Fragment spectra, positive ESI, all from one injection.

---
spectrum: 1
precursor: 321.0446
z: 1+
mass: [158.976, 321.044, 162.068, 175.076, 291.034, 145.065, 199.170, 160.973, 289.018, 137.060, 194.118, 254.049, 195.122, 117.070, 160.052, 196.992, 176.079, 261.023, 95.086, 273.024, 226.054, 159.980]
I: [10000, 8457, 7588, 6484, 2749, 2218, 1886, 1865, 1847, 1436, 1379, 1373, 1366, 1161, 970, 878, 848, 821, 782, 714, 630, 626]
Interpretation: Ion formula probably C17H15Cl2O2+. Estimated probability 0.69. Elutes at 222 s.
Fragment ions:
  m/z 95.086 C7H11+
  m/z 117.070 C9H9+
  m/z 137.060 C8H9O2+ loss of C9H6Cl2
  m/z 145.065 C10H9O+ loss of C7H6Cl2O
  m/z 158.976 C7H5Cl2+ loss of C10H10O2
  m/z 162.068 C10H10O2+•
  m/z 175.076 C11H11O2+ loss of C6H4Cl2
  m/z 196.992 C10H7Cl2+ loss of C7H8O2
  m/z 254.049 C16H11ClO+•
  m/z 261.023 C15H11Cl2+ loss of C2H4O2
  m/z 273.024 C16H11Cl2+ loss of CH4O2
  m/z 289.018 C16H11Cl2O+ loss of CH4O
  m/z 291.034 C16H13Cl2O+ loss of CH2O
  m/z 321.044 C17H15Cl2O2+ precursor

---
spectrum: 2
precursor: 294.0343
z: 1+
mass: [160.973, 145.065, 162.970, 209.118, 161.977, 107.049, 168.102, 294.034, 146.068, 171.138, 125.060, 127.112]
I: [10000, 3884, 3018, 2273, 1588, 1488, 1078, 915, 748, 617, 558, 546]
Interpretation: No confident match or formula. Elutes at 217 s.

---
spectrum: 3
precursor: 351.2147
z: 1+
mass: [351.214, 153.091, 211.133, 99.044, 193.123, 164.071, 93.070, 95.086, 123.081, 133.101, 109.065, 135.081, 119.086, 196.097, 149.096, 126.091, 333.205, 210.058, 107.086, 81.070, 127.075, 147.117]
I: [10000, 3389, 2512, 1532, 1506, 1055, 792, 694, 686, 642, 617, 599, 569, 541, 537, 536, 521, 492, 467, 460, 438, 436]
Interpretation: Likely formula C18H32O5 ([M+Na]+, ion C18H32NaO5+). This scan alone may not settle the call. Estimated probability 0.81. Elutes at 214 s.
Fragment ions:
  m/z 81.070 C6H9+
  m/z 93.070 C7H9+
  m/z 95.086 C7H11+
  m/z 99.044 C5H7O2+
  m/z 107.086 C8H11+
  m/z 109.065 C7H9O+
  m/z 119.086 C9H11+
  m/z 123.081 C8H11O+
  m/z 127.075 C7H11O2+
  m/z 133.101 C10H13+
  m/z 135.081 C9H11O+
  m/z 147.117 C11H15+
  m/z 149.096 C10H13O+
  m/z 153.091 C9H13O2+ loss of C9H19NaO3
  m/z 193.123 C12H17O2+ loss of C6H15NaO3
  m/z 211.133 C12H19O3+ loss of C6H13NaO2
  m/z 333.205 C18H30NaO4+ loss of H2O
  m/z 351.214 C18H32NaO5+ precursor

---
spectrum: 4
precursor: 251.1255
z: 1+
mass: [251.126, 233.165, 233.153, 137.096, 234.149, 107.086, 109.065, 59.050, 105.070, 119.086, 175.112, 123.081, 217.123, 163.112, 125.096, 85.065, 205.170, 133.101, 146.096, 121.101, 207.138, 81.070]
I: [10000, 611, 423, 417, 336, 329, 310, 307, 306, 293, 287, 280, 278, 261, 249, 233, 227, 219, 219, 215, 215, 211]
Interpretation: Low-mass fragments fit 146.096 C10H12N+, 137.096 C9H13O+, 125.096 C8H13O+, 123.081 C8H11O+, 121.101 C9H13+, 109.065 C7H9O+, 107.086 C8H11+, 85.065 C5H9O+, 81.070 C6H9+, 59.050 C3H7O+. Elutes at 221 s.

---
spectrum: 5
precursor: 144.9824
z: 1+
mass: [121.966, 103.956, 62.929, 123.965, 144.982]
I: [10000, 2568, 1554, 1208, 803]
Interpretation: Reads as inorganic or metal-containing ion. Estimated probability 0.80. Elutes at 217 s.

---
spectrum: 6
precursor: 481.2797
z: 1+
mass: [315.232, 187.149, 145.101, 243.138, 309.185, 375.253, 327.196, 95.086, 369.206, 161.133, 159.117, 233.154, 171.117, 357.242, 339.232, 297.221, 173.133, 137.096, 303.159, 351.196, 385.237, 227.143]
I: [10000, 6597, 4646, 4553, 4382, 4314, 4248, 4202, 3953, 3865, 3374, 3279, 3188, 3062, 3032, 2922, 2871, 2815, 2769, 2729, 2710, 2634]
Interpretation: Likely formula C26H40O8 ([M+H]+, ion C26H41O8+). Estimated probability 0.70. Elutes at 208 s.
Fragment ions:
  m/z 95.086 C7H11+
  m/z 137.096 C9H13O+
  m/z 145.101 C11H13+
  m/z 159.117 C12H15+
  m/z 161.133 C12H17+
  m/z 171.117 C13H15+
  m/z 173.133 C13H17+
  m/z 187.149 C14H19+
  m/z 227.143 C16H19O+
  m/z 233.154 C15H21O2+
  m/z 243.138 C16H19O2+
  m/z 297.221 C21H29O+ loss of C5H12O7
  m/z 303.159 C18H23O4+ loss of C8H18O4
  m/z 315.232 C21H31O2+ loss of C5H10O6
  m/z 339.232 C23H31O2+ loss of C3H10O6
  m/z 351.196 C23H27O3+ loss of C3H14O5
  m/z 357.242 C23H33O3+ loss of C3H8O5
  m/z 369.206 C23H29O4+ loss of C3H12O4
  m/z 375.253 C23H35O4+ loss of C3H6O4
  m/z 385.237 C24H33O4+ loss of C2H8O4

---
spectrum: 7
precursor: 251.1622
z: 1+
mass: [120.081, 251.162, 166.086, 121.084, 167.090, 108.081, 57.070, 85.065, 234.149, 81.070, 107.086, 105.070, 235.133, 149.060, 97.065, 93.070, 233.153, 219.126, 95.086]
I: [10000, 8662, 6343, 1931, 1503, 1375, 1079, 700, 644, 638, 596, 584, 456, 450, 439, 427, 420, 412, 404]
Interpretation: Low-mass fragments fit 85.065 C5H9O+, 81.070 C6H9+, 57.070 C4H9+. Elutes at 223 s.

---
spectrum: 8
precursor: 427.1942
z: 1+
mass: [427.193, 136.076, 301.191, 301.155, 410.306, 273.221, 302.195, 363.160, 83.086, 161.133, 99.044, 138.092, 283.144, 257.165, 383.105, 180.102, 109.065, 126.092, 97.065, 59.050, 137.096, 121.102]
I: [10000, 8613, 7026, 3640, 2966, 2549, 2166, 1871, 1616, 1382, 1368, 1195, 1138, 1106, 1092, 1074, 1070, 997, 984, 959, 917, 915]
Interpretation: Ion formula probably C19H32NaO9+. This scan alone may not settle the call. Elutes at 219 s.

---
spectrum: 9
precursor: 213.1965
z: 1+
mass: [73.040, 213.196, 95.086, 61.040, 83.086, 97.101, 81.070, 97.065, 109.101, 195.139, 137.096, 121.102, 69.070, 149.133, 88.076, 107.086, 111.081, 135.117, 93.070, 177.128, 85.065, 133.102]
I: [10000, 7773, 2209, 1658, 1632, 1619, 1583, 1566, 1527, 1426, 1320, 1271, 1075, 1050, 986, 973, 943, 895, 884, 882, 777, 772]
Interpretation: Likely formula C12H24N2O ([M+H]+, ion C12H25N2O+). Estimated probability 0.76. Elutes at 222 s.
Structure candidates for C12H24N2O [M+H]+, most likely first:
  C=CCCCCCCCCCNC(N)=O (in silico) 0.20
  something else 0.80
Fragment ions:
  m/z 69.070 C5H9+ loss of C7H16N2O
  m/z 73.040 C2H5N2O+ loss of C10H20
  m/z 81.070 C6H9+ loss of C6H16N2O
  m/z 83.086 C6H11+ loss of C6H14N2O
  m/z 85.065 C5H9O+ loss of C7H16N2
  m/z 88.076 C4H10NO+ loss of C8H15N
  m/z 93.070 C7H9+ loss of C5H16N2O
  m/z 95.086 C7H11+ loss of C5H14N2O
  m/z 97.065 C6H9O+ loss of C6H16N2
  m/z 97.101 C7H13+ loss of C5H12N2O
  m/z 107.086 C8H11+ loss of C4H14N2O
  m/z 109.101 C8H13+ loss of C4H12N2O
  m/z 111.081 C7H11O+ loss of C5H14N2
  m/z 121.102 C9H13+ loss of C3H12N2O
  m/z 135.117 C10H15+ loss of C2H10N2O
  m/z 149.133 C11H17+ loss of CH8N2O
  m/z 213.196 C12H25N2O+ precursor

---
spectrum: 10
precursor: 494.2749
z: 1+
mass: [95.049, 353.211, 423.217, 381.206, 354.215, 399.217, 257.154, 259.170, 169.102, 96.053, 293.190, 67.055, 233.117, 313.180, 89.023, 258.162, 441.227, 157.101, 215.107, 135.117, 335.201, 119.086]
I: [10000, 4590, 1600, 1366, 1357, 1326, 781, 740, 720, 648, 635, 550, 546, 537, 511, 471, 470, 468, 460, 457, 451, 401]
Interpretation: Likely formula C26H36O8 ([M+NH4]+, ion C26H40NO8+). This scan alone may not settle the call. Estimated probability 0.83. Elutes at 216 s.
Fragment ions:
  m/z 67.055 C5H7+
  m/z 89.023 C3H5O3+
  m/z 95.049 C6H7O+
  m/z 119.086 C9H11+
  m/z 135.117 C10H15+
  m/z 157.101 C12H13+
  m/z 169.102 C13H13+
  m/z 215.107 C14H15O2+
  m/z 233.117 C14H17O3+
  m/z 257.154 C17H21O2+
  m/z 259.170 C17H23O2+
  m/z 313.180 C20H25O3+ loss of C6H15NO5
  m/z 335.201 C23H27O2+ loss of C3H13NO6
  m/z 353.211 C23H29O3+ loss of C3H11NO5
  m/z 381.206 C24H29O4+ loss of C2H11NO4
  m/z 399.217 C24H31O5+ loss of C2H9NO3
  m/z 423.217 C26H31O5+ loss of H9NO3
  m/z 441.227 C26H33O6+ loss of 2 H2O + NH3

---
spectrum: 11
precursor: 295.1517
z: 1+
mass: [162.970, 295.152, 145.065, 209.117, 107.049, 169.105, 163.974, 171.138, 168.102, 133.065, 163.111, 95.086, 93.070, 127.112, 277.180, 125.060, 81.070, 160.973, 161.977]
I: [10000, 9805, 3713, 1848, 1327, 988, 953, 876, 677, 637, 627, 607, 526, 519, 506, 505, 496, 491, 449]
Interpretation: Ion formula probably C14H24NaO5+. Another ion of the same compound would help confirm this. Elutes at 212 s.

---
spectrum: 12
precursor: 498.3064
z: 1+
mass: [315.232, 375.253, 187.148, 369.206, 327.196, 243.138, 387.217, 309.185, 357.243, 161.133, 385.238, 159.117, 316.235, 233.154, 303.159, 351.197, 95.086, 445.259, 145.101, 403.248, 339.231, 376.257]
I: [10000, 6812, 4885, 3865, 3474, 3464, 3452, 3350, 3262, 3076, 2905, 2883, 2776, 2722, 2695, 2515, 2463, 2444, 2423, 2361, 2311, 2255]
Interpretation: Likely formula C26H40O8 ([M+NH4]+, ion C26H44NO8+). Estimated probability 0.86. Elutes at 217 s.
Fragment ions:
  m/z 95.086 C7H11+
  m/z 145.101 C11H13+
  m/z 159.117 C12H15+
  m/z 161.133 C12H17+
  m/z 187.148 C14H19+
  m/z 233.154 C15H21O2+
  m/z 243.138 C16H19O2+
  m/z 315.232 C21H31O2+ loss of C5H13NO6
  m/z 339.231 C23H31O2+ loss of C3H13NO6
  m/z 351.197 C23H27O3+ loss of C3H17NO5
  m/z 357.243 C23H33O3+ loss of C3H11NO5
  m/z 369.206 C23H29O4+ loss of C3H15NO4
  m/z 375.253 C23H35O4+ loss of C3H9NO4
  m/z 385.238 C24H33O4+ loss of C2H11NO4
  m/z 387.217 C23H31O5+ loss of C3H13NO3
  m/z 403.248 C24H35O5+ loss of C2H9NO3
  m/z 445.259 C26H37O6+ loss of 2 H2O + NH3

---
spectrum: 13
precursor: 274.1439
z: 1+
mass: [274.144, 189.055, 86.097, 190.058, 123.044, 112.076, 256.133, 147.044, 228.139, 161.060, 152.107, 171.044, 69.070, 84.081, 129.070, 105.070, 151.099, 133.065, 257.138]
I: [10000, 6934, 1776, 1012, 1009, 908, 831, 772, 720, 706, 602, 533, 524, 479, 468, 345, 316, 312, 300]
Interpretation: Tentatively O=C(C=CC=Cc1ccc(O)c(O)c1)N1CCCCC1 (C16H19NO3, [M+H]+). Estimated probability 0.63. Elutes at 219 s.
Structure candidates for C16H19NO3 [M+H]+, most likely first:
  O=C(C=CC=Cc1ccc(O)c(O)c1)N1CCCCC1 0.63
  something else 0.37
Fragment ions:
  m/z 69.070 C5H9+
  m/z 84.081 C5H10N+ loss of C11H10O3
  m/z 86.097 C5H12N+ loss of C11H8O3
  m/z 105.070 C8H9+ loss of C8H11NO3
  m/z 112.076 C6H10NO+ loss of C10H10O2
  m/z 123.044 C7H7O2+ loss of C9H13NO
  m/z 129.070 C10H9+ loss of C6H11NO3
  m/z 133.065 C9H9O+ loss of C7H11NO2
  m/z 147.044 C9H7O2+ loss of C7H13NO
  m/z 152.107 C9H14NO+ loss of C7H6O2
  m/z 161.060 C10H9O2+ loss of C6H11NO
  m/z 171.044 C11H7O2+ loss of C5H13NO
  m/z 189.055 C11H9O3+ loss of C5H11N
  m/z 228.139 C15H18NO+ loss of CH2O2
  m/z 256.133 C16H18NO2+ loss of H2O
  m/z 274.144 C16H20NO3+ precursor

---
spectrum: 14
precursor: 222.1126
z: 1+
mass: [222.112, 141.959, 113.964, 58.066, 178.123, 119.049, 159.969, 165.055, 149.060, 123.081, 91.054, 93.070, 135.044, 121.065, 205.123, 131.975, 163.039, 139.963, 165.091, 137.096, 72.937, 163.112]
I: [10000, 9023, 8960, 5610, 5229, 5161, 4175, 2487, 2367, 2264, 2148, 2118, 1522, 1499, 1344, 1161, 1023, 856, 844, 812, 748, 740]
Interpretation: Ion formula probably C12H16NO3+. Estimated probability 0.85. Elutes at 215 s.
Fragment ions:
  m/z 58.066 C3H8N+ loss of C9H8O3
  m/z 91.054 C7H7+ loss of C5H9NO3
  m/z 93.070 C7H9+ loss of C5H7NO3
  m/z 119.049 C8H7O+ loss of C4H9NO2
  m/z 121.065 C8H9O+ loss of C4H7NO2
  m/z 123.081 C8H11O+ loss of C4H5NO2
  m/z 135.044 C8H7O2+ loss of C4H9NO
  m/z 137.096 C9H13O+ loss of C3H3NO2
  m/z 149.060 C9H9O2+ loss of C3H7NO
  m/z 163.039 C9H7O3+ loss of C3H9N
  m/z 163.112 C11H15O+ loss of CHNO2
  m/z 165.055 C9H9O3+ loss of C3H7N
  m/z 165.091 C10H13O2+ loss of C2H3NO
  m/z 178.123 C11H16NO+ loss of CO2
  m/z 222.112 C12H16NO3+ precursor

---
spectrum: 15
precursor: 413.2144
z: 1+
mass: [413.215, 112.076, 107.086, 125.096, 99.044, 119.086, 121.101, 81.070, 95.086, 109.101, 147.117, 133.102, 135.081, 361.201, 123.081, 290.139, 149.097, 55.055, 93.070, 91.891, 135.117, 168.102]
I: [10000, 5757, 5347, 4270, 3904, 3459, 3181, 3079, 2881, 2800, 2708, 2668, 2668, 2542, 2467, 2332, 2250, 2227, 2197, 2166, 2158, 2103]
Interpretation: Likely formula C19H34O8 ([M+Na]+, ion C19H34NaO8+). This scan alone may not settle the call. Estimated probability 0.75. Elutes at 223 s.
Fragment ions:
  m/z 55.055 C4H7+
  m/z 81.070 C6H9+
  m/z 93.070 C7H9+
  m/z 95.086 C7H11+
  m/z 99.044 C5H7O2+
  m/z 107.086 C8H11+
  m/z 109.101 C8H13+
  m/z 119.086 C9H11+
  m/z 121.101 C9H13+
  m/z 123.081 C8H11O+
  m/z 125.096 C8H13O+
  m/z 133.102 C10H13+
  m/z 135.081 C9H11O+
  m/z 135.117 C10H15+
  m/z 147.117 C11H15+
  m/z 149.097 C10H13O+
  m/z 413.215 C19H34NaO8+ precursor

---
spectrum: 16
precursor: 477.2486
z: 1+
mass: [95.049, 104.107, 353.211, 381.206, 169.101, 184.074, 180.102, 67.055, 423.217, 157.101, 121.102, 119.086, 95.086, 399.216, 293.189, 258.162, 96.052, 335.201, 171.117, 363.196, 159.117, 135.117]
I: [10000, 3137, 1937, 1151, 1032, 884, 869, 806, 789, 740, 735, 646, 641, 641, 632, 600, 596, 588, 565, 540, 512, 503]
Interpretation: Likely formula C26H36O8 ([M+H]+, ion C26H37O8+). Estimated probability 0.88. Elutes at 217 s.
Fragment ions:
  m/z 67.055 C5H7+
  m/z 95.049 C6H7O+
  m/z 95.086 C7H11+
  m/z 119.086 C9H11+
  m/z 121.102 C9H13+
  m/z 135.117 C10H15+
  m/z 157.101 C12H13+
  m/z 159.117 C12H15+
  m/z 169.101 C13H13+
  m/z 171.117 C13H15+
  m/z 335.201 C23H27O2+ loss of C3H10O6
  m/z 353.211 C23H29O3+ loss of C3H8O5
  m/z 363.196 C24H27O3+ loss of C2H10O5
  m/z 381.206 C24H29O4+ loss of C2H8O4
  m/z 399.216 C24H31O5+ loss of C2H6O3
  m/z 423.217 C26H31O5+ loss of 3 H2O

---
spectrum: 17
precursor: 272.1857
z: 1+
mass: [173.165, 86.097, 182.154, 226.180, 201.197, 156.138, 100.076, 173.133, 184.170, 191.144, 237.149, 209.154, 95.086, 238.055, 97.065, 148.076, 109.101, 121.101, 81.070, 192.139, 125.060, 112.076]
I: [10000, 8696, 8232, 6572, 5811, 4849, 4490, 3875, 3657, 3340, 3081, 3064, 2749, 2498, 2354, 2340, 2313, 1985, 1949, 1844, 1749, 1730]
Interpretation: The ion is C14H26NO4+. Estimated probability 0.97. Elutes at 215 s.
Fragment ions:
  m/z 81.070 C6H9+ loss of C8H17NO4
  m/z 86.097 C5H12N+ loss of C9H14O4
  m/z 95.086 C7H11+ loss of C7H15NO4
  m/z 97.065 C6H9O+ loss of C8H17NO3
  m/z 100.076 C5H10NO+ loss of C9H16O3
  m/z 109.101 C8H13+ loss of C6H13NO4
  m/z 112.076 C6H10NO+ loss of C8H16O3
  m/z 121.101 C9H13+ loss of C5H13NO4
  m/z 125.060 C7H9O2+ loss of C7H17NO2
  m/z 148.076 C9H10NO+ loss of C5H16O3
  m/z 156.138 C9H18NO+ loss of C5H8O3
  m/z 173.133 C13H17+ loss of CH9NO4
  m/z 182.154 C11H20NO+ loss of C3H6O3
  m/z 184.170 C11H22NO+ loss of C3H4O3
  m/z 191.144 C13H19O+ loss of CH7NO3
  m/z 192.139 C12H18NO+ loss of C2H8O3
  m/z 209.154 C13H21O2+ loss of CH5NO2
  m/z 226.180 C13H24NO2+ loss of CH2O2
  m/z 237.149 C14H21O3+ loss of H2O + NH3

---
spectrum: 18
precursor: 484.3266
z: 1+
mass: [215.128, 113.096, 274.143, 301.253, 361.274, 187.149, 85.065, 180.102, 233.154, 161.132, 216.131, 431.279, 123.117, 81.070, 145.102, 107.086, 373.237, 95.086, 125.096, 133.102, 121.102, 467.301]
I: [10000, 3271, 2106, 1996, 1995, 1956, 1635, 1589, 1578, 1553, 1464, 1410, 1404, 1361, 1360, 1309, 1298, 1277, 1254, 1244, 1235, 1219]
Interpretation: Ion formula probably C26H46NO7+. Another ion of the same compound would help confirm this. Estimated probability 0.56. Elutes at 212 s.
Fragment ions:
  m/z 81.070 C6H9+
  m/z 85.065 C5H9O+
  m/z 95.086 C7H11+
  m/z 107.086 C8H11+
  m/z 113.096 C7H13O+
  m/z 121.102 C9H13+
  m/z 123.117 C9H15+
  m/z 125.096 C8H13O+
  m/z 133.102 C10H13+
  m/z 145.102 C11H13+
  m/z 161.132 C12H17+
  m/z 180.102 C10H14NO2+
  m/z 187.149 C14H19+
  m/z 215.128 C11H19O4+
  m/z 233.154 C15H21O2+
  m/z 301.253 C21H33O+ loss of C5H13NO6
  m/z 361.274 C23H37O3+ loss of C3H9NO4
  m/z 373.237 C23H33O4+ loss of C3H13NO3
  m/z 431.279 C26H39O5+ loss of 2 H2O + NH3
  m/z 467.301 C26H43O7+ loss of NH3

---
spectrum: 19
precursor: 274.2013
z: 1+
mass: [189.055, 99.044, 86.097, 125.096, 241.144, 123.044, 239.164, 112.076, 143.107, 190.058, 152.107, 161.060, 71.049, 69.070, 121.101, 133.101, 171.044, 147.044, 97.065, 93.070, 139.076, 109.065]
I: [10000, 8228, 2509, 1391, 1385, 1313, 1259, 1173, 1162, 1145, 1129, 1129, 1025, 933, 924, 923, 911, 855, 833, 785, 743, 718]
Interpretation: Ion formula probably C14H28NO4+. Estimated probability 0.78. Elutes at 221 s.
Fragment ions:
  m/z 69.070 C5H9+
  m/z 71.049 C4H7O+
  m/z 93.070 C7H9+ loss of C7H19NO4
  m/z 97.065 C6H9O+ loss of C8H19NO3
  m/z 99.044 C5H7O2+ loss of C9H21NO2
  m/z 109.065 C7H9O+ loss of C7H19NO3
  m/z 121.101 C9H13+ loss of C5H15NO4
  m/z 123.044 C7H7O2+ loss of C7H21NO2
  m/z 125.096 C8H13O+ loss of C6H15NO3
  m/z 133.101 C10H13+ loss of C4H15NO4
  m/z 139.076 C8H11O2+ loss of C6H17NO2
  m/z 143.107 C8H15O2+ loss of C6H13NO2
  m/z 239.164 C14H23O3+ loss of H2O + NH3

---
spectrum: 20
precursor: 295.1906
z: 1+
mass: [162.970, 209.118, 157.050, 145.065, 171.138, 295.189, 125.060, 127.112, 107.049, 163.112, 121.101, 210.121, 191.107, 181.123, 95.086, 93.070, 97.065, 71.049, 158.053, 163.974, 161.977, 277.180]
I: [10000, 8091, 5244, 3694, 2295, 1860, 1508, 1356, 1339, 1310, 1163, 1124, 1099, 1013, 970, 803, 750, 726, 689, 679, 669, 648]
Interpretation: Likely formula C17H26O4 ([M+H]+, ion C17H27O4+). Estimated probability 0.73. Elutes at 218 s.
Fragment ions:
  m/z 71.049 C4H7O+
  m/z 93.070 C7H9+
  m/z 95.086 C7H11+
  m/z 97.065 C6H9O+ loss of C11H18O3
  m/z 107.049 C7H7O+ loss of C10H20O3
  m/z 121.101 C9H13+ loss of C8H14O4
  m/z 125.060 C7H9O2+ loss of C10H18O2
  m/z 127.112 C8H15O+ loss of C9H12O3
  m/z 145.065 C10H9O+ loss of C7H18O3
  m/z 157.050 C7H9O4+ loss of C10H18
  m/z 163.112 C11H15O+ loss of C6H12O3
  m/z 171.138 C10H19O2+ loss of C7H8O2
  m/z 181.123 C11H17O2+ loss of C6H10O2
  m/z 191.107 C12H15O2+ loss of C5H12O2
  m/z 209.118 C12H17O3+ loss of C5H10O
  m/z 277.180 C17H25O3+ loss of H2O
  m/z 295.189 C17H27O4+ precursor

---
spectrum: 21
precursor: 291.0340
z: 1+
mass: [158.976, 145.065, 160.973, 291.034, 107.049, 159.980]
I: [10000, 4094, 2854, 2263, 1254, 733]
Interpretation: Ion formula probably C16H13Cl2O+. Estimated probability 0.89. Elutes at 215 s.
Fragment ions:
  m/z 107.049 C7H7O+ loss of C9H6Cl2
  m/z 145.065 C10H9O+ loss of C6H4Cl2
  m/z 158.976 C7H5Cl2+ loss of C9H8O
  m/z 291.034 C16H13Cl2O+ precursor

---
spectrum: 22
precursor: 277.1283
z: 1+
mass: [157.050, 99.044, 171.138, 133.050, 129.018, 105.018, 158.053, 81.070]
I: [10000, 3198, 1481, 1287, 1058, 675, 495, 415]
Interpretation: [M+H]+ of C12H20O7; probably Triethyl citrate, CCOC(=O)CC(O)(CC(=O)OCC)C(=O)OCC or a near isomer. Estimated probability 0.73. Elutes at 222 s.
Structure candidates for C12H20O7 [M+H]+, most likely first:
  Triethyl citrate, CCOC(=O)CC(O)(CC(=O)OCC)C(=O)OCC 0.36
  something else 0.64
Fragment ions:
  m/z 81.070 C6H9+ loss of C6H12O7
  m/z 99.044 C5H7O2+ loss of C7H14O5
  m/z 105.018 C3H5O4+ loss of C9H16O3
  m/z 129.018 C5H5O4+ loss of C7H16O3
  m/z 133.050 C5H9O4+ loss of C7H12O3
  m/z 157.050 C7H9O4+ loss of C5H12O3
  m/z 171.138 C10H19O2+ loss of C2H2O5

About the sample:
Source: Homo sapiens
MS platform: Q Exactive
Study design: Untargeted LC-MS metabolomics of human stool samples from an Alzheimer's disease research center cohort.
Material: stool
Project: U19 Stanford ADRC Samples
